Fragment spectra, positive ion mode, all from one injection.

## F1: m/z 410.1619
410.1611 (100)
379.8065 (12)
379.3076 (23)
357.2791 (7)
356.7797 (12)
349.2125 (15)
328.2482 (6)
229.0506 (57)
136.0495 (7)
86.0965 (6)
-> Low-mass fragments fit 86.0965 C5H12N+. tR 7.3 min.

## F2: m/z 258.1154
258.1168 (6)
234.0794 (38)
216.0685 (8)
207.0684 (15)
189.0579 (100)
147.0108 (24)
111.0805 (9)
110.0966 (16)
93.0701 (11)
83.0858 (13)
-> Low-mass fragments fit 110.0966 C7H12N+, 93.0701 C7H9+, 83.0858 C6H11+. tR 6.2 min.

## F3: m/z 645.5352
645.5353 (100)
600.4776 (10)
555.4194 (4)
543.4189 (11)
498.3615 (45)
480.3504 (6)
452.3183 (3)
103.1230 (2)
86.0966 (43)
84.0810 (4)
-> Ranked ion formulas (unconfirmed): C36H74N2O5P+ 0.26. Mass differences fit C2H7N to 600.4776. Low-mass fragments fit 103.1230 C5H15N2+, 86.0966 C5H12N+, 84.0810 C5H10N+. tR 7.6 min.

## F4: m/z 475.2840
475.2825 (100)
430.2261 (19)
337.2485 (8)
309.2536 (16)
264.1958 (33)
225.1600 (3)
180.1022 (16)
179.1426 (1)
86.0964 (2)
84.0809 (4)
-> Ranked ion formulas (unconfirmed): C23H43N2O6S+ 0.18. Mass differences fit C2H7N to 430.2261. Low-mass fragments fit 84.0809 C5H10N+. tR 7.2 min.

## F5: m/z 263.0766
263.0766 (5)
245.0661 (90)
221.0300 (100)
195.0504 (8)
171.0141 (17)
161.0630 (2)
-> Ranked ion formulas (unconfirmed): C10H15O8+ 0.73; C11H11N4O4+ 0.26. If right, neutral C10H14O8, [M+H]+. Assuming C10H15O8+: main product ions: 245.0661 C10H13O7+, 221.0300 C7H9O8+, 195.0504 C6H11O7+, 171.0141 C3H7O8+. Mass differences fit H2O to 245.0661, C3H6 to 221.0300. tR 7.2 min.

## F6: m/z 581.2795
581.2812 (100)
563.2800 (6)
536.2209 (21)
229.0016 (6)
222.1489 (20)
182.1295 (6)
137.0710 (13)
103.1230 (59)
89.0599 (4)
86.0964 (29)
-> Mass differences fit C2H7N to 536.2209. Low-mass fragments fit 103.1230 C5H15N2+, 89.0599 C4H9O2+, 86.0964 C5H12N+. tR 7.3 min.

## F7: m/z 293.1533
258.1158 (85) = C12H20NO3S+ (loss of H2O + NH3)
234.0795 (100) = C9H16NO4S+ (loss of C3H9N)
216.0691 (13) = C9H14NO3S+ (loss of C3H11NO)
207.0686 (24) = C8H15O4S+ (loss of C4H10N2)
189.0579 (75) = C8H13O3S+
156.1024 (9) = C8H14NO2+
147.0109 (12) = C5H7O3S+
110.0965 (18) = C7H12N+
93.0702 (8) = C7H9+
83.0857 (9) = C6H11+
-> Ion formula probably C12H25N2O4S+. Confidence 0.65. tR 6.6 min.

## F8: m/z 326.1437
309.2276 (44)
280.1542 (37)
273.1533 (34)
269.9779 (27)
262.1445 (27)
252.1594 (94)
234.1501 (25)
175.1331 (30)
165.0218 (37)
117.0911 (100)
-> No annotation. tR 7.4 min.

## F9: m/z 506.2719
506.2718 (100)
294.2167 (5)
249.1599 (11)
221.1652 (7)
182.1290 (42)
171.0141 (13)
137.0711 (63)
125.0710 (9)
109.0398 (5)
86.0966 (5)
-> Ranked ion formulas (unconfirmed): C22H40N3O10+ 0.20. Low-mass fragments fit 86.0966 C5H12N+. tR 7.0 min.

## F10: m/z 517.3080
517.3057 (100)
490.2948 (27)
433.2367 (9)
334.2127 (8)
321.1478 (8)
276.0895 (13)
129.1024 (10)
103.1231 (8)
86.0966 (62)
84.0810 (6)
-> Mass differences fit HCN to 490.2948. Low-mass fragments fit 103.1231 C5H15N2+, 86.0966 C5H12N+, 84.0810 C5H10N+. tR 6.7 min.

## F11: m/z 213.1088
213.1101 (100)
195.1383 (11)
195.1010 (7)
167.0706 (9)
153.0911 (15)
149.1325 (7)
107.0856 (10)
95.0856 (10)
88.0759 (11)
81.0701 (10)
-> No annotation. tR 6.6 min.

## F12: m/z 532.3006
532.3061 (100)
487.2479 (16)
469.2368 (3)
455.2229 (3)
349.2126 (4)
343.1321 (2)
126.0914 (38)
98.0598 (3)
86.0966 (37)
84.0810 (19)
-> Low-mass fragments fit 86.0966 C5H12N+, 84.0810 C5H10N+. tR 6.8 min.

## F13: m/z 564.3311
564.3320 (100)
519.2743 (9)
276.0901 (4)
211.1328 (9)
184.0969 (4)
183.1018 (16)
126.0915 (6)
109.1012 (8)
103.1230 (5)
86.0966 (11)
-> Mass differences fit C2H7N to 519.2743. Low-mass fragments fit 109.1012 C8H13+, 103.1230 C5H15N2+, 86.0966 C5H12N+. tR 6.8 min.

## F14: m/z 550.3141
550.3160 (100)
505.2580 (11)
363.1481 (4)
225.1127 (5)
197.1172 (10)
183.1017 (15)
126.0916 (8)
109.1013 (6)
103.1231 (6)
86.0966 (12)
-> Mass differences fit C2H7N to 505.2580. Low-mass fragments fit 109.1013 C8H13+, 103.1231 C5H15N2+, 86.0966 C5H12N+. tR 6.4 min.

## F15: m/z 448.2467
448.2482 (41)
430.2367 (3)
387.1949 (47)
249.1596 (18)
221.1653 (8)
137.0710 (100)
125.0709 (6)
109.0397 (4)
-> Ranked ion formulas (unconfirmed): C20H38N3O6S+ 0.31. tR 6.2 min.

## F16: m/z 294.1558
259.1369 (8)
259.1166 (9) = C12H19O6+ (loss of H2O + NH3)
226.0424 (3)
191.0917 (30) = C8H15O5+
173.0811 (39) = C8H13O4+
155.0705 (40) = C8H11O3+
115.0755 (3)
105.0548 (38) = C4H9O3+
87.0443 (100) = C4H7O2+
81.0701 (4)
-> [M+NH4]+ of C12H20O7; a weak lead is 3R-[3R-(3R-Hydroxybutyryloxy)-butyryloxy)buteric acid, CC(O)CC(=O)OC(C)CC(=O)OC(C)CC(=O)O or something close to it. Confidence 0.53. tR 7.3 min.
Structure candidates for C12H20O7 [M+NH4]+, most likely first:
  3R-[3R-(3R-Hydroxybutyryloxy)-butyryloxy)buteric acid, CC(O)CC(=O)OC(C)CC(=O)OC(C)CC(=O)O (40%)
  other (60%)

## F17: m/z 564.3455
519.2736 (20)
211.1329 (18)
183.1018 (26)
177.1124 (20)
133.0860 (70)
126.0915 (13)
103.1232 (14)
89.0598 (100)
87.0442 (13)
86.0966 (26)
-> Low-mass fragments fit 103.1232 C5H15N2+, 89.0598 C4H9O2+, 87.0442 C4H7O2+, 86.0966 C5H12N+. tR 6.7 min.

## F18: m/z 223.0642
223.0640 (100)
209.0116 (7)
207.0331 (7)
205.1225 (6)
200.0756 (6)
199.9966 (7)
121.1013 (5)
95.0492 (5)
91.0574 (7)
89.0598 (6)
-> Low-mass fragments fit 89.0598 C4H9O2+. tR 7.3 min.

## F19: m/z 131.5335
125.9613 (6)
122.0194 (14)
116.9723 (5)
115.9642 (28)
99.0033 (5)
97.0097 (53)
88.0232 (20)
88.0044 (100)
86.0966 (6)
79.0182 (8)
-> No confident match or formula. tR 6.3 min.

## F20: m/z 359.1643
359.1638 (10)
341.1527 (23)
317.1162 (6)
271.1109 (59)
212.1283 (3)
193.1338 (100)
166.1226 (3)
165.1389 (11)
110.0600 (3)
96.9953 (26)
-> Ranked ion formulas (unconfirmed): C16H27N2O5S+ 0.50. If right, neutral C16H26N2O5S, [M+H]+. Assuming C16H27N2O5S+: assigned ions: 341.1527 C16H25N2O4S+, 317.1162 C13H21N2O5S+, 271.1109 C12H19N2O3S+, 193.1338 C11H17N2O+, 165.1389 C10H17N2+, 96.9953 CH5O3S+. Mass differences fit H2O to 341.1527. tR 6.4 min.

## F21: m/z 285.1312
285.1318 (100) = C14H21O6+ precursor
268.9787 (17)
268.1537 (13)
249.1482 (14)
222.1491 (15)
207.1376 (10) = C13H19O2+ (loss of CH2O4)
109.1014 (13) = C8H13+
97.0648 (12) = C6H9O+
95.0857 (24) = C7H11+
81.0701 (14) = C6H9+
-> Ion formula probably C14H21O6+. This spectrum alone may not be enough to confirm it. Confidence 0.62. tR 7.4 min.

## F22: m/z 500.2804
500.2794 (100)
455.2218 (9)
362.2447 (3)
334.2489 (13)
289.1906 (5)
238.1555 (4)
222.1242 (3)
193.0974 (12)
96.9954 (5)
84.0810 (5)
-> Mass differences fit C2H7N to 455.2218. Low-mass fragments fit 84.0810 C5H10N+. tR 7.2 min.

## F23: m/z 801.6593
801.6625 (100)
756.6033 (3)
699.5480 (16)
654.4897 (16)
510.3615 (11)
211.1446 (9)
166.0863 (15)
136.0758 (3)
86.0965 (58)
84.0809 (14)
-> Low-mass fragments fit 86.0965 C5H12N+, 84.0809 C5H10N+. tR 7.3 min.

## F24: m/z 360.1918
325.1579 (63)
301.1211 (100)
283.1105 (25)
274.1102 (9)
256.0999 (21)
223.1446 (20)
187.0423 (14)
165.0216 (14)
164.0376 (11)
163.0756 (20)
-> Ranked ion formulas (unconfirmed): C19H26N3O4+ 0.28; C17H31NO5P+ 0.23. tR 7.5 min.

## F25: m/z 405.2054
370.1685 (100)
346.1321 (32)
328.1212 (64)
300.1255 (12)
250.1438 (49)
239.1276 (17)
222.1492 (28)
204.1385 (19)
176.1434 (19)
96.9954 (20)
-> Ranked ion formulas (unconfirmed): C18H33N2O6S+ 0.11. Mass differences fit H2O + NH3 to 370.1685, C3H9N to 346.1321. tR 7.6 min.

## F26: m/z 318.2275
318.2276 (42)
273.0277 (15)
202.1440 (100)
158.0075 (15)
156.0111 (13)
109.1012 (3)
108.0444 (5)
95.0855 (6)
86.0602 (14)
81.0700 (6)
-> Ranked ion formulas (unconfirmed): C16H32NO5+ 0.23. Low-mass fragments fit 86.0602 C4H8NO+, 81.0700 C6H9+. tR 7.5 min.

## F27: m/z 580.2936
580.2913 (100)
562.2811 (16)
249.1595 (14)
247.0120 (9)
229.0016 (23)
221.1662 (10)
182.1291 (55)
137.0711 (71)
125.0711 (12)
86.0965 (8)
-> Mass differences fit H2O to 562.2811. Low-mass fragments fit 86.0965 C5H12N+. tR 7.5 min.

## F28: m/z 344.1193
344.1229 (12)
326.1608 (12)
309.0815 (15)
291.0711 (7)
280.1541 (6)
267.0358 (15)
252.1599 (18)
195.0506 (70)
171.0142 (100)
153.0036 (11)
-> Mass differences fit H2O + NH3 to 309.0815. tR 6.9 min.

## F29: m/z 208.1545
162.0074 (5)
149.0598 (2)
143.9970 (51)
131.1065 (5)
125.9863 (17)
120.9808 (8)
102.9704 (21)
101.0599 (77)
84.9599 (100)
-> Likely formula C9H18O4 ([M+NH4]+, ion C9H22NO4+). Much of the strong signal is not assigned to this ion. tR 6.7 min.

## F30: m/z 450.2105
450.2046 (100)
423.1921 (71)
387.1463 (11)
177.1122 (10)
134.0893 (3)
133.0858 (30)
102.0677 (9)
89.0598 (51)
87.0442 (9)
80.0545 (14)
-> Ranked ion formulas (unconfirmed): C23H32NO8+ 0.15. Low-mass fragments fit 89.0598 C4H9O2+, 87.0442 C4H7O2+. tR 7.5 min.

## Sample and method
This injection: blank or medium control
